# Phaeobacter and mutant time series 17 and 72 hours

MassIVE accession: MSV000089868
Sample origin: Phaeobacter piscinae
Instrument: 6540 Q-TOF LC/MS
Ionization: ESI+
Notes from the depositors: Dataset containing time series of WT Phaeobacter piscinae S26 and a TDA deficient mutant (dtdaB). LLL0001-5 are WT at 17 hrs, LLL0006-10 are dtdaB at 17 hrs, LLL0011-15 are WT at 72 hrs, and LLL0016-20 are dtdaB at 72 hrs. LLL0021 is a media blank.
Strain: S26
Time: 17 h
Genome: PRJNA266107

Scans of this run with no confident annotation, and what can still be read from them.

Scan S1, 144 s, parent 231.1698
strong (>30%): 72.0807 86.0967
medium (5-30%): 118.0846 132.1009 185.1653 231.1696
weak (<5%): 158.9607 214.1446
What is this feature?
Precursor loses CH2O2 to 185.1653. Tentatively ValylIsoleucine, CCC(C)C(NC(=O)C(N)C(C)C)C(=O)O or a related isomer (C11H22N2O3, [M+H]+). Confidence 0.55.

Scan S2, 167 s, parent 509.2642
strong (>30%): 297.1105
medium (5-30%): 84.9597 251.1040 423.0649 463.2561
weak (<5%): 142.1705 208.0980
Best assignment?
Ion formula probably C29H37N2O6+. This scan alone may not settle the call. Confidence 0.67.

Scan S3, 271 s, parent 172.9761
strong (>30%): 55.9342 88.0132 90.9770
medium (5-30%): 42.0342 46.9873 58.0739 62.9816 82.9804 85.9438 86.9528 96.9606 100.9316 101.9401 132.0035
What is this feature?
Reads as inorganic or metal-containing ion. Confidence 0.80.

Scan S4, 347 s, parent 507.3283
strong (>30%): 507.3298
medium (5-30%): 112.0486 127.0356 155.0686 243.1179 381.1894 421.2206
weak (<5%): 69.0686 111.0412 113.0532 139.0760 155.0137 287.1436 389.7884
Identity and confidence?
Ion formula C29H47O7+; adduct and structure open.
